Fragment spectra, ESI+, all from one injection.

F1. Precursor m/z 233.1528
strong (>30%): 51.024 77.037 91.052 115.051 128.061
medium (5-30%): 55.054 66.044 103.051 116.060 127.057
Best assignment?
Ion C15H21O2+, likely [M+H]+ of C15H20O2; structure open. Retention 111 s.
Peak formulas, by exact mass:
  91.052: C7H7+
  77.037: C6H5+
  55.054: C4H7+
  51.024: C4H3+

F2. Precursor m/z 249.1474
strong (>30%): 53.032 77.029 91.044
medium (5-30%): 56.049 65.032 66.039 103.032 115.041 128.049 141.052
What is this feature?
The ion is C15H21O3+. A better scan would help confirm this. Some main peaks are unassigned, so the spectrum may be mixed. Retention 102 s.

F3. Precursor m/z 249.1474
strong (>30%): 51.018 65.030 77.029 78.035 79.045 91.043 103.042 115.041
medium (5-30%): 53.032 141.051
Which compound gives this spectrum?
The ion is C15H21O3+. A better scan would help confirm this. Some main peaks are unassigned, so the spectrum may be mixed. Retention 103 s.

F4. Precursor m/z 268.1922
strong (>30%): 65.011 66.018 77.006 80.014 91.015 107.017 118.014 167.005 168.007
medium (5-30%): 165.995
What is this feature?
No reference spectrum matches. No confident formula. Fragments with one fitting formula: 80.014 C4H2NO+. Retention 110 s.

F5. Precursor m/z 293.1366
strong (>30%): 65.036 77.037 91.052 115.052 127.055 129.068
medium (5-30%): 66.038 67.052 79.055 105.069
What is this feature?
Ion C16H21O5+, likely [M+H]+ of C16H20O5; structure open. Some main peaks are unassigned, so the spectrum may be mixed. Retention 100 s.

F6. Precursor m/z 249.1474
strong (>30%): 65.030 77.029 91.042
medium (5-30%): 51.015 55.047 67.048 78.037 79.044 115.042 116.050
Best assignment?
The ion is C15H21O3+. A better scan would help confirm this. Some main peaks are unassigned, so the spectrum may be mixed. Retention 101 s.

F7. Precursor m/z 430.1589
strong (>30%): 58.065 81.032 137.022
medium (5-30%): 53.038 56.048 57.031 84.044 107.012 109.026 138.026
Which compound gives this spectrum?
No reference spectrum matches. Formula candidates: C21H24N3O7+, score 0.28. Fragments with one fitting formula: 84.044 C4H6NO+, 58.065 C3H8N+, 56.048 C3H6N+. Retention 105 s.

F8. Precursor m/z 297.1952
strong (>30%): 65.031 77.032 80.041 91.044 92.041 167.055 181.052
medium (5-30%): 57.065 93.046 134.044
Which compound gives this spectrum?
The ion is C19H25N2O+. A better scan would help confirm this. Some main peaks are unassigned, so the spectrum may be mixed. Retention 104 s.

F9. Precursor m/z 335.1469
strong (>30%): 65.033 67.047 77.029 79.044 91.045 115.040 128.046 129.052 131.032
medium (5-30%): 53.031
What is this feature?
Tentative composition C18H23O6+. A better scan would help confirm this. Some main peaks are unassigned, so the spectrum may be mixed. Retention 99 s.

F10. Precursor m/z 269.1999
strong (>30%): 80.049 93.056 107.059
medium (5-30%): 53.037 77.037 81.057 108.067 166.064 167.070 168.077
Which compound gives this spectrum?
Likely 6PPD, CC(C)CC(C)Nc1ccc(Nc2ccccc2)cc1 (C18H24N2, [M+H]+). Class: Organonitrogen compounds. Retention 111 s.
Ranked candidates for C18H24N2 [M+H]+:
  6PPD, CC(C)CC(C)Nc1ccc(Nc2ccccc2)cc1, p=88%
  4-N-hexan-2-yl-1-N-phenylbenzene-1,4-diamine, CCCCC(C)Nc1ccc(Nc2ccccc2)cc1, p=4%
  none of these, p=8%
Peak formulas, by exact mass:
  107.059: C6H7N2+
  80.049: C5H6N+
  77.037: C6H5+ phenyl

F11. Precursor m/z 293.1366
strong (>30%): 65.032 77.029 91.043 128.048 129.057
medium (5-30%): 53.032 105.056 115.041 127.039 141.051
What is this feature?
Tentative composition C16H21O5+. A better scan would help confirm this. Some main peaks are unassigned, so the spectrum may be mixed. Retention 99 s.

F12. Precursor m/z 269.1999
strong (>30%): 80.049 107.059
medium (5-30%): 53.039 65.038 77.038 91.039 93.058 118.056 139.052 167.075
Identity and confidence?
Ion C18H25N2+, likely [M+H]+ of C18H24N2; structure open. A better scan would help confirm this. Retention 111 s.
Ranked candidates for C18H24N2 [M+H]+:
  6PPD, CC(C)CC(C)Nc1ccc(Nc2ccccc2)cc1, p=22%
  4-N-hexan-2-yl-1-N-phenylbenzene-1,4-diamine, CCCCC(C)Nc1ccc(Nc2ccccc2)cc1, p=11%
  none of these, p=67%
Peak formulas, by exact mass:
  107.059: C6H7N2+
  80.049: C5H6N+
  77.038: C6H5+
  65.038: C5H5+
  53.039: C4H5+

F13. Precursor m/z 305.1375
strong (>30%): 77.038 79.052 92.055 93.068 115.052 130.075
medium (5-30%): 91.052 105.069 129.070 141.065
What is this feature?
Tentative composition C17H21O5+. Some main peaks are unassigned, so the spectrum may be mixed. Retention 95 s.

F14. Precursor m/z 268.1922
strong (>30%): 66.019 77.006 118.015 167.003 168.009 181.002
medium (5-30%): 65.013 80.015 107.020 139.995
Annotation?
Tentative composition C15H26NO3+. A better scan would help confirm this. Some main peaks are unassigned, so the spectrum may be mixed. Retention 109 s.

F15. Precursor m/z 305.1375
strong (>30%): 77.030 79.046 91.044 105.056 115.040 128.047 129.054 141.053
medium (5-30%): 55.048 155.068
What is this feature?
The ion is C17H21O5+. A better scan would help confirm this. Some main peaks are unassigned, so the spectrum may be mixed. Retention 102 s.

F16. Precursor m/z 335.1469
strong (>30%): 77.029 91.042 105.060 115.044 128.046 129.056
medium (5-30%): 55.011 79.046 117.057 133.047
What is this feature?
Tentative composition C18H23O6+. A better scan would help confirm this. Some main peaks are unassigned, so the spectrum may be mixed. Retention 99 s.

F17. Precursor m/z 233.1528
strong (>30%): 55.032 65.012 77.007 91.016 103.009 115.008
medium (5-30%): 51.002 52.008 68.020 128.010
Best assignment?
The ion is C15H21O2+. A better scan would help confirm this. Some main peaks are unassigned, so the spectrum may be mixed. Retention 110 s.

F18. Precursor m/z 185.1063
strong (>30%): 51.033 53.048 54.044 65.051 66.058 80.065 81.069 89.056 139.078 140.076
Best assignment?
The ion is C12H13N2+. A better scan would help confirm this. Some main peaks are unassigned, so the spectrum may be mixed. Retention 113 s.

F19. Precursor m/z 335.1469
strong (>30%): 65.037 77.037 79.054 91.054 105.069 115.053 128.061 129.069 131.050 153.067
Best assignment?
Tentative composition C18H23O6+. Retention 98 s.
Peak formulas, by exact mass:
  131.050: C9H7O+
  129.069: C10H9+
  115.053: C9H7+
  105.069: C8H9+
  91.054: C7H7+
  79.054: C6H7+
  77.037: C6H5+

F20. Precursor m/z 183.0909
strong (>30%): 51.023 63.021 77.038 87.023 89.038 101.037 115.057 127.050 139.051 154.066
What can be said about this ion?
Ion C12H11N2+, likely [M+H]+ of C12H10N2; structure open. Some main peaks are unassigned, so the spectrum may be mixed. Retention 105 s.

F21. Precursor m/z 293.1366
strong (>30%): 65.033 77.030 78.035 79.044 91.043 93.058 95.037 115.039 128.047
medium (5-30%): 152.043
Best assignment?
Tentative composition C16H21O5+. A better scan would help confirm this. Some main peaks are unassigned, so the spectrum may be mixed. Retention 99 s.

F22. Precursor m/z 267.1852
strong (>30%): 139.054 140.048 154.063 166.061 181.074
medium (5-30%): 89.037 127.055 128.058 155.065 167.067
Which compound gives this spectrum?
Probably not a sample metabolite as such: calcium adduct ion, CaC14H29NO+. Retention 105 s.

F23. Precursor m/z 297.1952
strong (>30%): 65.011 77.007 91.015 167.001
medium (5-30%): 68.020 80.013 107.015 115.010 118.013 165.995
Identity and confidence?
The ion is C19H25N2O+. A better scan would help confirm this. Some main peaks are unassigned, so the spectrum may be mixed. Retention 102 s.

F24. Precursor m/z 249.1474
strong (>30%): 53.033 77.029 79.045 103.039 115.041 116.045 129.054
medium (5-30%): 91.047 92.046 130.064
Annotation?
Tentative composition C15H21O3+. A better scan would help confirm this. Some main peaks are unassigned, so the spectrum may be mixed. Retention 104 s.

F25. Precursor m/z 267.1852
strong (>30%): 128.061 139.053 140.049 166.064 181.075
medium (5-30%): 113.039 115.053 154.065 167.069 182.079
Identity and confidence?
Probably not a sample metabolite as such: calcium adduct ion, CaC14H29NO+. Retention 105 s.

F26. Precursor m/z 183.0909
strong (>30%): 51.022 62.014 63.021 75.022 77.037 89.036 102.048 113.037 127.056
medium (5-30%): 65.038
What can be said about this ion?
Ion C12H11N2+, likely [M+H]+ of C12H10N2; structure open. A better scan would help confirm this. Retention 105 s.
Peak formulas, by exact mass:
  113.037: C9H5+
  77.037: C6H5+
  65.038: C5H5+
  63.021: C5H3+
  51.022: C4H3+

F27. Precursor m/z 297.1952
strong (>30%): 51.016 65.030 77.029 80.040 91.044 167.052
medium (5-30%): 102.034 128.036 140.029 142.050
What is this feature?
The ion is C19H25N2O+. A better scan would help confirm this. Some main peaks are unassigned, so the spectrum may be mixed. Retention 103 s.

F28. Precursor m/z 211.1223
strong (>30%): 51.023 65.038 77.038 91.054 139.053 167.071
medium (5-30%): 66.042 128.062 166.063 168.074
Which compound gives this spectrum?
Ion C14H15N2+, likely [M+H]+ of C14H14N2; structure open. Retention 112 s.
Ranked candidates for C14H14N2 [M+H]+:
  N,N-diphenylaziridin-1-amine, c1ccc(N(c2ccccc2)N2CC2)cc1, p=7%
  2-ethenyl-1,1-diphenylhydrazine, C=CNN(c1ccccc1)c1ccccc1, p=5%
  none of these, p=88%
Peak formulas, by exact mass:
  166.063: C12H8N+
  139.053: C11H7+
  91.054: C7H7+
  77.038: C6H5+
  65.038: C5H5+
  51.023: C4H3+

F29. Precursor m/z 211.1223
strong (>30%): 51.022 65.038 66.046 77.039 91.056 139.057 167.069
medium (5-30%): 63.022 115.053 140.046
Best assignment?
Ion C14H15N2+, likely [M+H]+ of C14H14N2; structure open. A better scan would help confirm this. Retention 111 s.
Peak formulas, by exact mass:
  115.053: C9H7+
  77.039: C6H5+
  65.038: C5H5+
  63.022: C5H3+
  51.022: C4H3+

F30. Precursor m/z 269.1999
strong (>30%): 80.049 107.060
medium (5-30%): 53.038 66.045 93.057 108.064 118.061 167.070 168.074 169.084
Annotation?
Likely 6PPD, CC(C)CC(C)Nc1ccc(Nc2ccccc2)cc1 (C18H24N2, [M+H]+). Retention 112 s.
Ranked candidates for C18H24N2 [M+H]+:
  6PPD, CC(C)CC(C)Nc1ccc(Nc2ccccc2)cc1, p=88%
  4-N-hexan-2-yl-1-N-phenylbenzene-1,4-diamine, CCCCC(C)Nc1ccc(Nc2ccccc2)cc1, p=4%
  none of these, p=8%
Peak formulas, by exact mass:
  107.060: C6H7N2+
  80.049: C5H6N+
  53.038: C4H5+

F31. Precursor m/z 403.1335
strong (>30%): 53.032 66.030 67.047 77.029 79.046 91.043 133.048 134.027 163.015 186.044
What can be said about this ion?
Tentative composition C19H24NaO8+. A better scan would help confirm this. Some main peaks are unassigned, so the spectrum may be mixed. Retention 103 s.

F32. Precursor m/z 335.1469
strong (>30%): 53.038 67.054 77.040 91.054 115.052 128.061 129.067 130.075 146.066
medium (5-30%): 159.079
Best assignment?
Ion C18H23O6+, likely [M+H]+ of C18H22O6; structure open. A better scan would help confirm this. Retention 100 s.
Peak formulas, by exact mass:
  159.079: C11H11O+
  115.052: C9H7+
  91.054: C7H7+
  77.040: C6H5+
  67.054: C5H7+
  53.038: C4H5+

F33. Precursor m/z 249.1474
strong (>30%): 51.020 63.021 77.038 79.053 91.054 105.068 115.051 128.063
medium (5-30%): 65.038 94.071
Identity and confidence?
The ion is C15H21O3+. A better scan would help confirm this. Some main peaks are unassigned, so the spectrum may be mixed. Retention 104 s.

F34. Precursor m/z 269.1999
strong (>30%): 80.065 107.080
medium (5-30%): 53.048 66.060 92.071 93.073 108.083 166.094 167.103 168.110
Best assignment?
The ion is C18H25N2+. A better scan would help confirm this. Some main peaks are unassigned, so the spectrum may be mixed. Retention 113 s.

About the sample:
Source: Antarctic bacteria
Acquired on: Agilent QTOF
Treatment: lipopolysaccharide (LPS)
Medium: ES
Data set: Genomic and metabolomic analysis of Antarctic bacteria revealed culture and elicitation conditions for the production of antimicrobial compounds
Keywords: Metabolome, Antarctic, Bacteria
